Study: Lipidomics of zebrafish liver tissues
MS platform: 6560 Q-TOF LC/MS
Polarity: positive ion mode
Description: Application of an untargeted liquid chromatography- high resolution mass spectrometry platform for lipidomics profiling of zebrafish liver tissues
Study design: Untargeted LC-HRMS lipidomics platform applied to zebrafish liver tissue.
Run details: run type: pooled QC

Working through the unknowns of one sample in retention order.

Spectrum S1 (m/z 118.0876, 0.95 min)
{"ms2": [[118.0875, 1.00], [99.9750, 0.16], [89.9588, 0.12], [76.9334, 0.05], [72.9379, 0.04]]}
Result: Best ion formula, uncertain: C5H12NO2+.

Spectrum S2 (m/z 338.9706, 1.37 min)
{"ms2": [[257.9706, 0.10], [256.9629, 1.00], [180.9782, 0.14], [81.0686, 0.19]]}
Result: Reads as inorganic or metal-containing ion. Estimated probability 0.80.

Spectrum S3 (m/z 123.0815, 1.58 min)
{"ms2": [[123.0801, 1.00, "precursor"], [121.0653, 0.04], [107.0501, 0.06, "C7H7O+"], [94.0657, 0.12], [91.0538, 0.04, "C7H7+"], [77.0393, 0.11, "C6H5+"], [67.0544, 0.12, "C5H7+"]]}
Result: Ion C8H11O+, likely [M+H]+ of C8H10O; structure open. Estimated probability 0.93.
Possible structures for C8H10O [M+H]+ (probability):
6,7-dimethyl-2-oxabicyclo[3.2.0]hepta-1(5),3-diene, CC1c2ccoc2C1C (0.17)
2-Ethylphenol, CCc1ccccc1O (0.06)
6-ethylcyclohexa-2,4-dien-1-one, CCC1C=CC=CC1=O (0.03)
none of these (0.74)

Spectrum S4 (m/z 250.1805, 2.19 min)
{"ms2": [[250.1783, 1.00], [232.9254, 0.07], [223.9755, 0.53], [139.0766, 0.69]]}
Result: Best ion formula, uncertain: C13H25NNaO2+. Another ion of the same compound would help confirm this.

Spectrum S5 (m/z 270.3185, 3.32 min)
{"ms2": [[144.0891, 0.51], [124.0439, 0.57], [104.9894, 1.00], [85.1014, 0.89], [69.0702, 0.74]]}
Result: Ion formula C18H40N+; adduct and structure open.

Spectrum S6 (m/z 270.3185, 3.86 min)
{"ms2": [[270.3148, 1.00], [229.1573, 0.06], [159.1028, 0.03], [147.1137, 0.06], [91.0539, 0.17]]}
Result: Best ion formula, uncertain: C18H40N+.

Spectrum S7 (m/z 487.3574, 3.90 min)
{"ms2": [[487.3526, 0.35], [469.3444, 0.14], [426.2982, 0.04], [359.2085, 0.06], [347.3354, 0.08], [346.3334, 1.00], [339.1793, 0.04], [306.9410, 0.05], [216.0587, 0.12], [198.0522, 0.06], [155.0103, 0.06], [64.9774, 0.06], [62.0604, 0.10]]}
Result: Neutral losses: H2O to 469.3444, C2H8NO4P to 346.3334. Low-mass fragments fit 62.0604 C2H8NO+.

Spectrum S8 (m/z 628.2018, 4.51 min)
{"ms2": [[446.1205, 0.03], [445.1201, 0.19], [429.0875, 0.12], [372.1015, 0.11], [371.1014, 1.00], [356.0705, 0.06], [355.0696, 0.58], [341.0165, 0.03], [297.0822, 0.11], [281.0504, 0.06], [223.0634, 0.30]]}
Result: Reads as siloxane background ion. Estimated probability 0.95.

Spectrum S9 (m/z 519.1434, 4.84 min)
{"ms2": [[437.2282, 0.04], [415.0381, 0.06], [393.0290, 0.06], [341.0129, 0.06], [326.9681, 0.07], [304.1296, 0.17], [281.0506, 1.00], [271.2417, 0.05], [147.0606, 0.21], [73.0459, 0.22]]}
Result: Reads as siloxane background ion. Estimated probability 0.95.

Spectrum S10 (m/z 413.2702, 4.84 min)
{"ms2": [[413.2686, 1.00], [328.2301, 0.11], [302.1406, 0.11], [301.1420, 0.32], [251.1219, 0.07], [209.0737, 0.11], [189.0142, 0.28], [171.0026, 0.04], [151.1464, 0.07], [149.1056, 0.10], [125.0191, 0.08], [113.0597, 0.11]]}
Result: Tentatively Dioctyl Phthalate, CCCCCCCCOC(=O)c1ccccc1C(=O)OCCCCCCCC or a related isomer (C24H38O4, [M+Na]+).

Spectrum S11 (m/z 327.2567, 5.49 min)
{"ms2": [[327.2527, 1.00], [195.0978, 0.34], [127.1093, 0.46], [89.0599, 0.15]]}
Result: Ion formula C19H35O4+; adduct and structure open. Possibly formed in the source.

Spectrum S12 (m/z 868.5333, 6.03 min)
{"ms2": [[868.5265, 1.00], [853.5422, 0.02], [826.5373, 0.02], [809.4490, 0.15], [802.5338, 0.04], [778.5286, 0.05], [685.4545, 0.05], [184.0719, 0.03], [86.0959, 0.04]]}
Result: Neutral losses: C3H9N to 809.4490. Low-mass fragments fit 86.0959 C5H12N+.

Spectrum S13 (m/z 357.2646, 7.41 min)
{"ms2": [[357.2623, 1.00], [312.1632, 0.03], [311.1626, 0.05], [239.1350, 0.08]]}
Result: Best ion formula, uncertain: C18H38NaO5+. Another ion of the same compound would help confirm this.

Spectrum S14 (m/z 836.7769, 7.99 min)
{"ms2": [[836.7673, 0.05, "precursor"], [579.5854, 0.06], [579.5289, 0.08], [578.5191, 0.51], [577.5206, 0.82, "C37H69O4+"], [565.5073, 0.30], [563.5049, 1.00, "C36H67O4+"], [551.4971, 0.69], [550.4903, 0.15], [549.8828, 0.09], [549.4839, 0.18, "C35H65O4+"], [538.4870, 0.18], [537.4878, 0.68, "C34H65O4+"], [536.4833, 0.06], [313.2679, 0.14], [252.2398, 0.34], [95.0845, 0.20, "C7H11+"], [79.0518, 0.16]]}
Result: Best ion formula, uncertain: C52H102NO6+. This spectrum alone may not be enough to confirm it. Estimated probability 0.66.

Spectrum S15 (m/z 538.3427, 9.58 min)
{"ms2": [[522.3133, 0.08], [521.3862, 0.07], [521.3061, 0.05], [417.0302, 0.04], [323.1617, 0.07], [286.3083, 0.06, "C18H40NO+"], [282.1791, 0.14], [281.1731, 1.00, "C16H25O4+"], [251.1647, 0.06, "C15H23O3+"], [209.1154, 0.65], [173.0942, 0.25], [73.0649, 0.44, "C4H9O+"], [71.0857, 0.11, "C5H11+"]]}
Result: Ion C29H48NO8+, likely [M+NH4]+ of C29H44O8; structure open. Likely class: Benzene and substituted derivatives. A better scan would help confirm this. Estimated probability 0.90.
Possible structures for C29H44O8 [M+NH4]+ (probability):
COCC(C)OCC(O)COc1ccc(C(C)(C)c2ccc(OCC(O)COC(C)COC)cc2)cc1 (in silico) (0.16)
none of these (0.84)

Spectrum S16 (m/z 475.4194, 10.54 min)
{"ms2": [[467.3558, 0.03], [419.3562, 0.06], [341.3091, 0.08], [314.1973, 0.04], [163.1144, 0.06], [149.0595, 0.14, "C9H9O2+"], [133.0851, 0.08], [107.0490, 1.00, "C7H7O+"], [100.1092, 0.09], [89.0612, 0.05]]}
Result: Tentatively octadecyl 3-(3-tert-butyl-4-hydroxyphenyl)propanoate, CCCCCCCCCCCCCCCCCCOC(=O)CCc1ccc(O)c(C(C)(C)C)c1 or a related isomer (C31H54O3, [M+H]+). Likely class: Fatty Acyls. A better scan would help confirm this. Estimated probability 0.64.
Possible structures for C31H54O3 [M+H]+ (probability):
octadecyl 3-(3-tert-butyl-4-hydroxyphenyl)propanoate, CCCCCCCCCCCCCCCCCCOC(=O)CCc1ccc(O)c(C(C)(C)C)c1 (0.64)
tetradecyl 3-(3,5-ditert-butyl-4-hydroxyphenyl)propanoate, CCCCCCCCCCCCCCOC(=O)CCc1cc(C(C)(C)C)c(O)c(C(C)(C)C)c1 (0.04)
none of these (0.32)

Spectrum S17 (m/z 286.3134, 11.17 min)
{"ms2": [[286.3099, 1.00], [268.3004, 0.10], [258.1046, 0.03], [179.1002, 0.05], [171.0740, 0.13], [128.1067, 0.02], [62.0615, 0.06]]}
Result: Best ion formula, uncertain: C18H40NO+.

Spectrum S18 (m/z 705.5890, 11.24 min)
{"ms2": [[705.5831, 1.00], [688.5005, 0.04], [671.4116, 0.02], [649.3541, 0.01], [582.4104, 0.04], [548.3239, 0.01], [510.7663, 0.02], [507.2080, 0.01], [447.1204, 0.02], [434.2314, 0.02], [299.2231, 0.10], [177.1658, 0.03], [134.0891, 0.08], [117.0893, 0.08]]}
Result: Best ion formula, uncertain: C42H82NaO4S+. Another ion of the same compound would help confirm this.

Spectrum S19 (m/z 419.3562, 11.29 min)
{"ms2": [[149.0286, 0.05], [108.0435, 0.23], [107.0487, 1.00, "C7H7O+"], [75.0457, 0.12], [71.0852, 0.19, "C5H11+"]]}
Result: Best ion formula, uncertain: C27H47O3+. Estimated probability 0.81.
Possible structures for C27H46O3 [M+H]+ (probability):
octadecyl 3-(4-hydroxyphenyl)propanoate, CCCCCCCCCCCCCCCCCCOC(=O)CCc1ccc(O)cc1 (0.34)
nonadecyl 2-(4-hydroxyphenyl)acetate, CCCCCCCCCCCCCCCCCCCOC(=O)Cc1ccc(O)cc1 (0.09)
21-(4-hydroxyphenyl)henicosanoic acid, O=C(O)CCCCCCCCCCCCCCCCCCCCc1ccc(O)cc1 (0.07)
3-(4-hydroxyphenyl)propyl octadecanoate, CCCCCCCCCCCCCCCCCC(=O)OCCCc1ccc(O)cc1 (0.07)
3-(4-octadecoxyphenyl)propanoic acid, CCCCCCCCCCCCCCCCCCOc1ccc(CCC(=O)O)cc1 (0.04)
none of these (0.39)

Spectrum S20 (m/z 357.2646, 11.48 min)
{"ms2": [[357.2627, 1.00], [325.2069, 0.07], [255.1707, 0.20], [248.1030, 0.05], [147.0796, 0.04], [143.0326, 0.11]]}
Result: Best ion formula, uncertain: C18H38NaO5+. Another ion of the same compound would help confirm this.

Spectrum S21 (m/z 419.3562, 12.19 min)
{"ms2": [[385.2562, 0.05], [251.1653, 0.11, "C15H23O3+"], [209.1159, 0.22, "C12H17O3+"], [191.1060, 0.20, "C12H15O2+"], [167.0702, 0.07, "C9H11O3+"], [165.0903, 0.08, "C10H13O2+"], [149.0213, 0.11], [107.0480, 1.00, "C7H7O+"]]}
Result: Best ion formula, uncertain: C27H47O3+. This spectrum alone may not be enough to confirm it. Estimated probability 0.62.
Possible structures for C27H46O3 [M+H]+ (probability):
octadecyl 3-(4-hydroxyphenyl)propanoate, CCCCCCCCCCCCCCCCCCOC(=O)CCc1ccc(O)cc1 (0.17)
none of these (0.83)

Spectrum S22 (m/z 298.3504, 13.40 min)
{"ms2": [[298.3472, 1.00, "precursor"], [111.0422, 0.02], [95.0852, 0.01], [85.1016, 0.01, "C6H13+"], [81.0691, 0.01], [74.0951, 0.02], [71.0861, 0.11, "C5H11+"]]}
Result: Best ion formula, uncertain: C20H44N+. Estimated probability 0.80.

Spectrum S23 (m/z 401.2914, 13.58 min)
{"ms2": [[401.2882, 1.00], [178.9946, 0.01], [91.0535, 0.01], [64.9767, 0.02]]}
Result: Best ion formula, uncertain: C20H42NaO6+. Another ion of the same compound would help confirm this.
